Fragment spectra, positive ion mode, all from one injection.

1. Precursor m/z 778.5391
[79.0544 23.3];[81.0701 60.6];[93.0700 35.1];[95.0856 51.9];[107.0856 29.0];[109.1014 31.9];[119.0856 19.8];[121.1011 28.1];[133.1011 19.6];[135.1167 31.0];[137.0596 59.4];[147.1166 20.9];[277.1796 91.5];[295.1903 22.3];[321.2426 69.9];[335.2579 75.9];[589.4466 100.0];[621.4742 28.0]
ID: C44H77NO8P+; most likely C44H76NO8P as [M+H]+. No structure assigned. A better scan would help confirm this. Retention time: 6.0 min.
Structure candidates for C44H76NO8P [M+H]+, most likely first: CCC=CCC=CCC=CCCCCCCCC(=O)OCC(COP(=O)(O)OCCNC)OC(=O)CCCC=CCC=CCC=CCCCCCCCC, p=26% | CCC=CCC=CCC=CCCCCCCCC(=O)OC(COC(=O)CCCC=CCC=CCC=CCCCCCCCC)COP(=O)(O)OCCNC, p=13% | not listed, p=61%
Annotated peaks: 79.0544 C6H7+ | 81.0701 C6H9+ | 93.0700 C7H9+ | 95.0856 C7H11+ | 107.0856 C8H11+ | 109.1014 C8H13+ | 119.0856 C9H11+ | 121.1011 C9H13+ | 133.1011 C10H13+ | 135.1167 C10H15+ | 137.0596 C8H9O2+ | 147.1166 C11H15+ | 277.1796 C17H25O3+ | 295.1903 C17H27O4+ | 321.2426 C20H33O3+ | 335.2579 C21H35O3+

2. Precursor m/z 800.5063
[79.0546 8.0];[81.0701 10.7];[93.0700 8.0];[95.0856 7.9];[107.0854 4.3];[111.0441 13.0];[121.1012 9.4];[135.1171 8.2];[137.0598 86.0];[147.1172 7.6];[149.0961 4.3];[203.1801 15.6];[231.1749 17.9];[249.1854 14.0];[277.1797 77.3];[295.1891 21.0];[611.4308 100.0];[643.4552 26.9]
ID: Fragments with one fitting formula: 147.1172 C11H15+, 135.1171 C10H15+, 121.1012 C9H13+, 111.0441 C6H7O2+, 95.0856 C7H11+, 93.0700 C7H9+, 81.0701 C6H9+, 79.0546 C6H7+. No confident formula. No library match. Retention time: 6.7 min.

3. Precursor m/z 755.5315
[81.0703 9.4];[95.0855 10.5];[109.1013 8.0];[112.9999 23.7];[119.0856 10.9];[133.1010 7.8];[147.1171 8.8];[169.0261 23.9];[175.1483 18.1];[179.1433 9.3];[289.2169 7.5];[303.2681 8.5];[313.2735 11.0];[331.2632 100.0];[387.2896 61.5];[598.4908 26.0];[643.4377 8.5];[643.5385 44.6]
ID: Fragments with one fitting formula: 147.1171 C11H15+, 133.1010 C10H13+, 119.0856 C9H11+, 109.1013 C8H13+, 95.0855 C7H11+, 81.0703 C6H9+. Ranked ion formulas (unconfirmed): C41H76N2O8P+ 0.08. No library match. Retention time: 6.6 min.

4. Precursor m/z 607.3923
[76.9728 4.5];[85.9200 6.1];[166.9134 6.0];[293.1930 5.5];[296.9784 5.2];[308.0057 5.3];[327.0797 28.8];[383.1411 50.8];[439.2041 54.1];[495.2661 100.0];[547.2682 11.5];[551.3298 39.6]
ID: C38H56O4P+; most likely C38H55O4P as [M+H]+. No structure assigned. Retention time: 6.7 min.
Structure candidates for C38H55O4P [M+H]+, most likely first: CC(C)(C)c1ccc(OP(=O)(Oc2ccc(C(C)(C)C)cc2C(C)(C)C)Oc2ccc(C(C)(C)C)cc2C(C)(C)C)cc1 (in silico), p=16% | (2-tert-butylphenyl) bis(2,4-ditert-butylphenyl) phosphate, CC(C)(C)c1ccc(OP(=O)(Oc2ccccc2C(C)(C)C)Oc2ccc(C(C)(C)C)cc2C(C)(C)C)c(C(C)(C)C)c1, p=4% | not listed, p=80%
Annotated peaks: 383.1411 C22H24O4P+ | 439.2041 C26H32O4P+ (C12H24 lost) | 495.2661 C30H40O4P+ (C8H16 lost) | 551.3298 C34H48O4P+ (C4H8 lost)

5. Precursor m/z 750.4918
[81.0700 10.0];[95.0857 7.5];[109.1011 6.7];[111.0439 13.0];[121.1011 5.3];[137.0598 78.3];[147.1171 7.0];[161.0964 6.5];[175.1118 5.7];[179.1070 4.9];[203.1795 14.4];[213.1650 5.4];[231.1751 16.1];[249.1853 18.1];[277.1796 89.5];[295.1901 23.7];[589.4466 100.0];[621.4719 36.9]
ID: Fragments with one fitting formula: 147.1171 C11H15+, 121.1011 C9H13+, 111.0439 C6H7O2+, 109.1011 C8H13+, 95.0857 C7H11+, 81.0700 C6H9+. Ranked ion formulas (unconfirmed): C38H73NO11P+ 0.43. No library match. Retention time: 6.1 min.

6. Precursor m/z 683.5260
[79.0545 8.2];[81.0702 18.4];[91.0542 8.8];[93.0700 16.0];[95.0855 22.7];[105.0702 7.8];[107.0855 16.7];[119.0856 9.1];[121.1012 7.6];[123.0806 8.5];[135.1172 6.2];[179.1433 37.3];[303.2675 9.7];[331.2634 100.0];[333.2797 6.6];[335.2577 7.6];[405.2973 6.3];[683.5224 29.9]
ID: Ranked ion formulas (unconfirmed): C43H71O6+ 0.82. If right, neutral C43H70O6, [M+H]+. Under C43H71O6+: assigned ions: 335.2577 C21H35O3+, 333.2797 C22H37O2+, 331.2634 C22H35O2+, 303.2675 C21H35O+, 179.1433 C12H19O+, 135.1172 C10H15+, 123.0806 C8H11O+, 121.1012 C9H13+, 119.0856 C9H11+, 107.0855 C8H11+, 105.0702 C8H9+, 95.0855 C7H11+, 93.0700 C7H9+, 91.0542 C7H7+, 81.0702 C6H9+, 79.0545 C6H7+. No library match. Retention time: 6.3 min.

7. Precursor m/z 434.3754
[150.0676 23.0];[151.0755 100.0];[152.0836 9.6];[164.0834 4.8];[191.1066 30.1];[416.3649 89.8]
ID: Precursor loses H2O to 416.3649. Ranked ion formulas (unconfirmed): C26H48N3O2+ 0.83. If right, neutral C26H47N3O2, [M+H]+. Under C26H48N3O2+: main product ions: 416.3649 C26H46N3O+, 191.1066 C12H15O2+, 151.0755 C9H11O2+. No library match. Retention time: 6.3 min.

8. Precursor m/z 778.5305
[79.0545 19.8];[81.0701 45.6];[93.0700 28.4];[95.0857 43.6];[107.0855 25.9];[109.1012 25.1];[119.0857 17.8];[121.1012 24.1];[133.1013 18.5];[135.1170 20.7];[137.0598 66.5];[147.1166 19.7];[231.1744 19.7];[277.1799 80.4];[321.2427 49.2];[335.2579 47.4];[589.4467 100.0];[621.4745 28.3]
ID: Fragments with one fitting formula: 147.1166 C11H15+, 135.1170 C10H15+, 133.1013 C10H13+, 121.1012 C9H13+, 119.0857 C9H11+, 109.1012 C8H13+, 107.0855 C8H11+, 95.0857 C7H11+, 93.0700 C7H9+, 81.0701 C6H9+, 79.0545 C6H7+. No confident formula. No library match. Retention time: 6.0 min.

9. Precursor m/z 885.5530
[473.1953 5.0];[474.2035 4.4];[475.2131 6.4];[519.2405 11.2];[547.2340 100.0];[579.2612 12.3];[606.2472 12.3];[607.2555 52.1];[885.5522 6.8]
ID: Tentatively Pheophytin-b, C=Cc1c(C)c2cc3nc(c4c5[nH]c(cc6nc(cc1[nH]2)C(C=O)=C6CC)c(C)c5C(=O)C4C(=O)OC)C(CCC(=O)OCC=C(C)CCCC(C)CCCC(C)CCCC(C)C)C3C or a related isomer (C55H72N4O6, [M+H]+). Retention time: 6.2 min.
Structure candidates for C55H72N4O6 [M+H]+, most likely first: Pheophytin-b, C=Cc1c(C)c2cc3nc(c4c5[nH]c(cc6nc(cc1[nH]2)C(C=O)=C6CC)c(C)c5C(=O)C4C(=O)OC)C(CCC(=O)OCC=C(C)CCCC(C)CCCC(C)CCCC(C)C)C3C, p=66% | not listed, p=34%
Annotated peaks: 473.1953 C29H29O6+ | 474.2035 C27H28N3O5+ | 519.2405 C32H31N4O3+ | 547.2340 C33H31N4O4+ | 579.2612 C34H35N4O5+ | 606.2472 C35H34N4O6+• | 607.2555 C35H35N4O6+ | 885.5522 precursor

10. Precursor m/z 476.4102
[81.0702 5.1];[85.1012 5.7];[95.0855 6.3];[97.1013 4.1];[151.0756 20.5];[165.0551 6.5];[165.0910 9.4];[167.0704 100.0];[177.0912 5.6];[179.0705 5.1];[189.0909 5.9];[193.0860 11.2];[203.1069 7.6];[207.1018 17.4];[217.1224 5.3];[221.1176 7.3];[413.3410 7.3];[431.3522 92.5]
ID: Ion formula probably C30H54NO3+. This spectrum alone may not be enough to confirm it. Retention time: 6.5 min.
Annotated peaks: 81.0702 C6H9+ | 85.1012 C6H13+ | 95.0855 C7H11+ | 97.1013 C7H13+ | 151.0756 C9H11O2+ | 165.0551 C9H9O3+ | 165.0910 C10H13O2+ | 167.0704 C9H11O3+ | 177.0912 C11H13O2+ | 179.0705 C10H11O3+ | 189.0909 C12H13O2+ | 193.0860 C11H13O3+ | 203.1069 C13H15O2+ | 207.1018 C12H15O3+ | 217.1224 C14H17O2+ | 221.1176 C13H17O3+ | 413.3410 C28H45O2+ (C2H9NO lost) | 431.3522 C28H47O3+ (C2H7N lost)

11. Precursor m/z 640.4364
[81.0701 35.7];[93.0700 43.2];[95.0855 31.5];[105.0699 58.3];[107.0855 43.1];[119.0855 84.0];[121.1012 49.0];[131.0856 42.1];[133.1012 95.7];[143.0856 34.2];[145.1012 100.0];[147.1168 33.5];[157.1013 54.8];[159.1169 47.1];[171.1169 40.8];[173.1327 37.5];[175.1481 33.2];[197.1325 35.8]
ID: Ion formula probably C42H58NO4+. Retention time: 6.0 min.
Annotated peaks: 81.0701 C6H9+ | 93.0700 C7H9+ | 95.0855 C7H11+ | 105.0699 C8H9+ | 107.0855 C8H11+ | 119.0855 C9H11+ | 121.1012 C9H13+ | 131.0856 C10H11+ | 133.1012 C10H13+ | 143.0856 C11H11+ | 145.1012 C11H13+ | 147.1168 C11H15+ | 157.1013 C12H13+ | 159.1169 C12H15+ | 171.1169 C13H15+ | 173.1327 C13H17+ | 175.1481 C13H19+ | 197.1325 C15H17+

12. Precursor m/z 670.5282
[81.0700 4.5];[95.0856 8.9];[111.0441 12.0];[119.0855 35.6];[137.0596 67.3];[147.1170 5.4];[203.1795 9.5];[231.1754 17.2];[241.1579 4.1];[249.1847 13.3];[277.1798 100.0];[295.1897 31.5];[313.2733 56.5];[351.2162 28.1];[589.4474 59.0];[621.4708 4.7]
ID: Fragments with one fitting formula: 147.1170 C11H15+, 119.0855 C9H11+, 111.0441 C6H7O2+, 95.0856 C7H11+. Ranked ion formulas (unconfirmed): C38H72NO8+ 0.25. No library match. Retention time: 6.2 min.

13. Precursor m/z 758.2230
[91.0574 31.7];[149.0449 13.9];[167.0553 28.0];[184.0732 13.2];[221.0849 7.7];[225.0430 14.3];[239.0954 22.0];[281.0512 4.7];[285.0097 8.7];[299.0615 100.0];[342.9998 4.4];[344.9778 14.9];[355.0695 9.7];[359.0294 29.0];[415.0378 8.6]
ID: Reads as siloxane background ion. Retention time: 6.2 min.

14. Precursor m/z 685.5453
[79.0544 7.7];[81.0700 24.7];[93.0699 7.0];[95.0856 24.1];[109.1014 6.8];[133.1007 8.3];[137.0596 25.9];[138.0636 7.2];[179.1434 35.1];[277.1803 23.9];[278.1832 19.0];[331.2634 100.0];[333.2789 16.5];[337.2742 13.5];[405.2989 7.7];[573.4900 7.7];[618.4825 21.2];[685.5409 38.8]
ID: Ion formula probably C39H74NO8+. What was isolated is the M+1 isotope of that ion. Retention time: 6.5 min.

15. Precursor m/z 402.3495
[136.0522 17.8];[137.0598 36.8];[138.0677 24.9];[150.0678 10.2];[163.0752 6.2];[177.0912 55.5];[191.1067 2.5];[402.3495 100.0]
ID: Ranked ion formulas (unconfirmed): C23H49NO2P+ 0.17. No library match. Retention time: 6.5 min.

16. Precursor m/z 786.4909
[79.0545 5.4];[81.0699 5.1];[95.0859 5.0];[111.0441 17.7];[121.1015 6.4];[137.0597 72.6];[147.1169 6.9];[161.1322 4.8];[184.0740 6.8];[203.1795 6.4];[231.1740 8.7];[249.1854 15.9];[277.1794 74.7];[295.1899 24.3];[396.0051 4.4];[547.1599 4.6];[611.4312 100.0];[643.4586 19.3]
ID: Fragments with one fitting formula: 147.1169 C11H15+, 121.1015 C9H13+, 111.0441 C6H7O2+, 81.0699 C6H9+, 79.0545 C6H7+. No confident formula. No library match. Retention time: 6.7 min.

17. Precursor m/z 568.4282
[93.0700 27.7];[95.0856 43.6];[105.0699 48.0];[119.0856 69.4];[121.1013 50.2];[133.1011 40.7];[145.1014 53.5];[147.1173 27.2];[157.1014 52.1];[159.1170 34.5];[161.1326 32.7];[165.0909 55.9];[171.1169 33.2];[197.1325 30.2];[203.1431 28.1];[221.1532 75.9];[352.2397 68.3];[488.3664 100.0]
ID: Ion formula probably C36H59NO2P+. This ion alone may not settle the call. Retention time: 6.7 min.

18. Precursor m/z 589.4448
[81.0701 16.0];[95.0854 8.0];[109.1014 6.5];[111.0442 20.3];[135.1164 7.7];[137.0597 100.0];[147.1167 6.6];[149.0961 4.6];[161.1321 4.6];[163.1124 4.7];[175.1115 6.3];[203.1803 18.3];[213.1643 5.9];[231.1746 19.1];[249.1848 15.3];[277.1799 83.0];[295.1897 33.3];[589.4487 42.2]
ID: Fragments with one fitting formula: 147.1167 C11H15+, 135.1164 C10H15+, 111.0442 C6H7O2+, 109.1014 C8H13+, 95.0854 C7H11+, 81.0701 C6H9+. Ranked ion formulas (unconfirmed): C36H61O6+ 0.25. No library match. Retention time: 6.2 min.

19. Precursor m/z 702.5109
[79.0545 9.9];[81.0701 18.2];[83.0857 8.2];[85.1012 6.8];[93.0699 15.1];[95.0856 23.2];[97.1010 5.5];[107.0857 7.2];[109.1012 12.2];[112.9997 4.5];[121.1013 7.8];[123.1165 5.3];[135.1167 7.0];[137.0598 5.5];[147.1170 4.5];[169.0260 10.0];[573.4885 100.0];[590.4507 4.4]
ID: Tentatively CCC=CCC=CCC=CCCCCCCCC(=O)OC(COC(=O)CCCCCCCCCCCCCCC)COP(=O)(O)OC or a related isomer (C38H69O8P, [M+NH4]+). Class: Glycerophospholipids. Retention time: 6.2 min.
Structure candidates for C38H69O8P [M+NH4]+, most likely first: CCC=CCC=CCC=CCCCCCCCC(=O)OC(COC(=O)CCCCCCCCCCCCCCC)COP(=O)(O)OC, p=62% | CCC=CCC=CCC=CCCCCCCCC(=O)OCC(COP(=O)(O)OC)OC(=O)CCCCCCCCCCCCCCC (in silico), p=4% | not listed, p=34%
Annotated peaks: 79.0545 C6H7+ | 81.0701 C6H9+ | 83.0857 C6H11+ | 85.1012 C6H13+ | 93.0699 C7H9+ | 95.0856 C7H11+ | 97.1010 C7H13+ | 107.0857 C8H11+ | 109.1012 C8H13+ | 112.9997 CH6O4P+ | 121.1013 C9H13+ | 123.1165 C9H15+ | 135.1167 C10H15+ | 137.0598 C8H9O2+ | 147.1170 C11H15+ | 169.0260 C4H10O5P+ | 573.4885 C37H65O4+ (CH8NO4P lost)

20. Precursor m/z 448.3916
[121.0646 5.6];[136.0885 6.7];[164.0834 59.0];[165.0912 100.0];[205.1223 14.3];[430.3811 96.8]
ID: Precursor loses H2O to 430.3811. Fragments with one fitting formula: 121.0646 C8H9O+. Ranked ion formulas (unconfirmed): C25H55NO3P+ 0.21. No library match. Retention time: 6.5 min.

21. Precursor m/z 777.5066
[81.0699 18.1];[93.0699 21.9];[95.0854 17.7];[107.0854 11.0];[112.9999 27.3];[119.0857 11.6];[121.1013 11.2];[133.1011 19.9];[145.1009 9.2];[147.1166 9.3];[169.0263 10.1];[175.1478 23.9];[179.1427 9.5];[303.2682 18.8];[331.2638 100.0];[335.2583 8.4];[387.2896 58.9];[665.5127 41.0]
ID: Fragments with one fitting formula: 147.1166 C11H15+, 145.1009 C11H13+, 133.1011 C10H13+, 121.1013 C9H13+, 119.0857 C9H11+, 107.0854 C8H11+, 95.0854 C7H11+, 93.0699 C7H9+, 81.0699 C6H9+. No confident formula. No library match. Retention time: 6.6 min.

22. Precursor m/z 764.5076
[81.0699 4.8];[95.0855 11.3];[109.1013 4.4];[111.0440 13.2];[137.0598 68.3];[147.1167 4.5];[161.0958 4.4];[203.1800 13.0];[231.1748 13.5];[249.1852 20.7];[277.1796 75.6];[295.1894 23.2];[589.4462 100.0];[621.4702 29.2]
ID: Fragments with one fitting formula: 111.0440 C6H7O2+, 95.0855 C7H11+. No confident formula. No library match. Retention time: 6.2 min.

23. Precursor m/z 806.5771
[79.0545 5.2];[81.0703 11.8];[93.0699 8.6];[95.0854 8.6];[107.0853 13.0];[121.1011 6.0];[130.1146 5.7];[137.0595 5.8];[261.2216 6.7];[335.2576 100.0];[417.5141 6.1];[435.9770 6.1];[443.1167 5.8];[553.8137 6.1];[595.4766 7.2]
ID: Fragments with one fitting formula: 121.1011 C9H13+, 107.0853 C8H11+, 95.0854 C7H11+, 93.0699 C7H9+, 81.0703 C6H9+, 79.0545 C6H7+. No confident formula. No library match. Retention time: 6.1 min.

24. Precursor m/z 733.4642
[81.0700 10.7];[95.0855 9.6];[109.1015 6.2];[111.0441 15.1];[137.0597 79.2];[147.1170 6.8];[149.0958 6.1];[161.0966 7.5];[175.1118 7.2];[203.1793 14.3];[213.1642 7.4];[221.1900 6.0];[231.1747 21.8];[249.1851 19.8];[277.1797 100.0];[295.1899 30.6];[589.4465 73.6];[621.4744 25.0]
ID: Fragments with one fitting formula: 149.0958 C10H13O+, 147.1170 C11H15+, 111.0441 C6H7O2+, 109.1015 C8H13+, 95.0855 C7H11+, 81.0700 C6H9+. Ranked ion formulas (unconfirmed): C40H65N2O10+ 0.27. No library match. Retention time: 6.0 min.

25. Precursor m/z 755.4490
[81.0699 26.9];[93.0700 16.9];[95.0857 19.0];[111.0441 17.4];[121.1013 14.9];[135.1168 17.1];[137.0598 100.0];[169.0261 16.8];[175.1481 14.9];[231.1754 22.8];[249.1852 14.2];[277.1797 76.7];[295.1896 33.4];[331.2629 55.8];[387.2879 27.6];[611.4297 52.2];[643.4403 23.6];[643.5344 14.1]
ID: Fragments with one fitting formula: 135.1168 C10H15+, 121.1013 C9H13+, 111.0441 C6H7O2+, 95.0857 C7H11+, 93.0700 C7H9+, 81.0699 C6H9+. No confident formula. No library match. Retention time: 6.7 min.

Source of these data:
Sample origin: Cucumis melo
MS platform: Q Exactive
Material: leaf 3
Treatment: Pseudomonas 3610
Title: bacterized plants
MassIVE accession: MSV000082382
